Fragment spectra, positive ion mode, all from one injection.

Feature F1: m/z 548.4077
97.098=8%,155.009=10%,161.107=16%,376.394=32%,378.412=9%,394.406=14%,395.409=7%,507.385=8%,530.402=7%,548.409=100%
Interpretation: Ion formula probably C29H59NO6P+. The call may need more than this one scan. Retention time: 10.6 min.

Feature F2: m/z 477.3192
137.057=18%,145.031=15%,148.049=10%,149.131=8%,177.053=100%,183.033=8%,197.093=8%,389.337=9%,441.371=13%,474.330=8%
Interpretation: Likely formula C28H44O6 ([M+H]+, ion C28H45O6+). This scan alone may not settle the call. Estimated probability 0.84. Retention time: 10.9 min.
Peak assignments: 149.131: C11H17+; 177.053: C10H9O3+

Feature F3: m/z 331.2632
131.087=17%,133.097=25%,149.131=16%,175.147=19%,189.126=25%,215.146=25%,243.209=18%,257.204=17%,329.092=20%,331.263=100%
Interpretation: The ion is C22H35O2+. Retention time: 11.0 min.

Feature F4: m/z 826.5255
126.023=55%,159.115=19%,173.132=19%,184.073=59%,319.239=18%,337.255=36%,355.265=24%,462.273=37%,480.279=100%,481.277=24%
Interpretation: Fragments with one fitting formula: 173.132 C13H17+. Retention time: 11.0 min.

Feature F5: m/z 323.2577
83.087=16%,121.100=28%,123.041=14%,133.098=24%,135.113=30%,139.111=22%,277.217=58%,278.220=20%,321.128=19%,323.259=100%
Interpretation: Fragments with one fitting formula: 139.111 C9H15O+. Retention time: 11.0 min.

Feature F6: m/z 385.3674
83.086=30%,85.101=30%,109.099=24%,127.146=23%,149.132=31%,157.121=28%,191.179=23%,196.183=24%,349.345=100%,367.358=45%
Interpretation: Ion formula probably C24H49O3+. Estimated probability 0.88. Retention time: 11.2 min.
Peak assignments: 83.086: C6H11+; 85.101: C6H13+; 149.132: C11H17+; 157.121: C9H17O2+; 191.179: C14H23+; 349.345: C24H45O+ loss of 2 H2O
Chance of each structure for C24H48O3 [M+H]+: 24-hydroxytetracosanoate, O=C(O)CCCCCCCCCCCCCCCCCCCCCCCO (6%); 5-hydroxytetracosanoic acid, CCCCCCCCCCCCCCCCCCCC(O)CCCC(=O)O (3%); 7-hydroxytetracosanoic acid, CCCCCCCCCCCCCCCCCC(O)CCCCCC(=O)O (3%); other (88%)

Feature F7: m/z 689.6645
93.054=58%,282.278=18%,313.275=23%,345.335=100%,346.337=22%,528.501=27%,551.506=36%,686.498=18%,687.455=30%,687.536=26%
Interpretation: The ion at 345.335 would be the monomer if this is a proton-bound dimer. Fragments with one fitting formula: 93.054 C3H9O3+. Retention time: 11.2 min.

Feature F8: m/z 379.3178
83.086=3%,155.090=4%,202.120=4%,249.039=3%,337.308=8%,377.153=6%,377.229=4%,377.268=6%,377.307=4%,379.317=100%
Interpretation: Precursor loses C2H2O to 337.308. Retention time: 11.3 min.

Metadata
Organism: Mus musculus
Acquired on: maXis
Dataset: CalTech murine model autism study
